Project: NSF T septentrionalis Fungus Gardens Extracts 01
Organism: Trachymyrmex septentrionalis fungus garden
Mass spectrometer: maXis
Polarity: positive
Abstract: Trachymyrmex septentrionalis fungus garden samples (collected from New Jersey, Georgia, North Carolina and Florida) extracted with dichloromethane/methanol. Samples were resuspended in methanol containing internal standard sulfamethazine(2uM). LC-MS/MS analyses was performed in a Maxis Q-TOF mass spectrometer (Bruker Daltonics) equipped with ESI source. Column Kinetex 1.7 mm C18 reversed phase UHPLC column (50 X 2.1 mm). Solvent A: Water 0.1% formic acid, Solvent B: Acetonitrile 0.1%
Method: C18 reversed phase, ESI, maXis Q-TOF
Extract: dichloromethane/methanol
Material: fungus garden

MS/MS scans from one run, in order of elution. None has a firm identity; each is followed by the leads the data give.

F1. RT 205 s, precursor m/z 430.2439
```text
215.9429  5
216.1218  100 C10H18NO4+
217.1251  19
242.1412  11
255.0716  5
257.2451  5
298.2042  5
309.0740  4
319.1075  5
321.1104  4
```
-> [M+H]+ of C21H35NO8; best candidate, uncertain: COC(=O)CCC(=O)OCCN1C(C)(C)CC(OC(=O)CCC(=O)OC)CC1(C)C. Likely class: Carboxylic acids and derivatives. This scan alone may not settle the call.
Chance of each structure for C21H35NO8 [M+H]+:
  COC(=O)CCC(=O)OCCN1C(C)(C)CC(OC(=O)CCC(=O)OC)CC1(C)C (0.63)
  not listed (0.37)

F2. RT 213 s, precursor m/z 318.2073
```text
171.0798  10 C12H11O+
191.8718  9
241.1200  7
273.0863  8
290.9770  6
292.1582  8
295.0455  9
300.1957  100 C19H26NO2+ (loss of H2O)
301.2042  18 C19H27NO2+•
302.2242  16
```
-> The ion is C19H28NO3+. This scan alone may not settle the call.

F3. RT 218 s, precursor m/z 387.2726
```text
178.1196  14 C9H17NNaO+
205.1312  100 C10H18N2NaO+
206.1325  11
207.1354  2
359.2455  2
```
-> Best ion formula, uncertain: C20H36N4NaO2+. This scan alone may not settle the call.

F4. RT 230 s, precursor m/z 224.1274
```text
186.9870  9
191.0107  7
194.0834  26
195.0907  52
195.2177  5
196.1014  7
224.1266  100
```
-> The ion is C12H18NO3+. This scan alone may not settle the call.

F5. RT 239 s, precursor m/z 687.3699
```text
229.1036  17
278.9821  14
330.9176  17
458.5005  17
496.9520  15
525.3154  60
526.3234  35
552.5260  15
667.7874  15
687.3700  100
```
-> Best ion formula, uncertain: C36H56NaO11+.

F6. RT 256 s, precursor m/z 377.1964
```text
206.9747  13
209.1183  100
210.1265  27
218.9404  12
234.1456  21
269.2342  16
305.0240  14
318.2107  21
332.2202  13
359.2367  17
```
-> Best ion formula, uncertain: C21H29O6+. This scan alone may not settle the call.

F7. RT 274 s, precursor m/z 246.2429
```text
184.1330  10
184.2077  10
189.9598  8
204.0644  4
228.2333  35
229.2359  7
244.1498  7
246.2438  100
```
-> Best ion formula, uncertain: C14H32NO2+.

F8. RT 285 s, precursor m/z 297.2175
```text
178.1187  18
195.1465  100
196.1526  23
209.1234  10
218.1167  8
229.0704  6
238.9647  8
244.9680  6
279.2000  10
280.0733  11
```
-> Best ion formula, uncertain: C16H29N2O3+. This scan alone may not settle the call. Some main peaks are unassigned, so the spectrum may be mixed.

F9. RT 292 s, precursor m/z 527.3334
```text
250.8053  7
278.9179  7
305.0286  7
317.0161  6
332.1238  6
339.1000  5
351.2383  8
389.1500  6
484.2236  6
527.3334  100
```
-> Best ion formula, uncertain: C30H48NaO6+.

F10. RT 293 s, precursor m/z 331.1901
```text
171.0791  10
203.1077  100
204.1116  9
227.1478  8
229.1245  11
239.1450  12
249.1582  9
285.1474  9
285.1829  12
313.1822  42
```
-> Likely formula C20H26O4 ([M+H]+, ion C20H27O4+).

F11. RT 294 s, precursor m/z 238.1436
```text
178.1222  100 C11H16NO+ (loss of C2H4O2)
179.1256  19
238.1438  20 precursor
```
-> Likely formula C13H19NO3 ([M+H]+, ion C13H20NO3+). This scan alone may not settle the call.

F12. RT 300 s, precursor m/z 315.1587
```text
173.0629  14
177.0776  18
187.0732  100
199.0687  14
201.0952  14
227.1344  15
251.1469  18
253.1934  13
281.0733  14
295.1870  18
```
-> The ion is C19H23O4+. This scan alone may not settle the call. Some main peaks are unassigned, so the spectrum may be mixed.

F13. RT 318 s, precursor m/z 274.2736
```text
196.2070  1
212.2389  2
228.2336  1
230.1452  1
230.2504  3
256.2629  22 C16H34NO+ (loss of H2O)
256.3219  1
257.2662  5
257.3161  1
274.2738  100 precursor
```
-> Likely formula C16H35NO2 ([M+H]+, ion C16H36NO2+). This scan alone may not settle the call.
Chance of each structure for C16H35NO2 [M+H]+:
  Lauryldiethanolamine, CCCCCCCCCCCCN(CCO)CCO (0.16)
  not listed (0.84)

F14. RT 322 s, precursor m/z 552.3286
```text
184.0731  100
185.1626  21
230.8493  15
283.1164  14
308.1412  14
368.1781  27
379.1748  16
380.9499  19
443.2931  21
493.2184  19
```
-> Best ion formula, uncertain: C26H51NO9P+. This scan alone may not settle the call. Some main peaks are unassigned, so the spectrum may be mixed.

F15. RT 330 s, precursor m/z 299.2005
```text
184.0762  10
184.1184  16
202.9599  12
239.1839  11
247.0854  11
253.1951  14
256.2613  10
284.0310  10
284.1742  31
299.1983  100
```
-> Neutral losses: CH2O2 to 253.1951. Formula: undetermined. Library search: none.
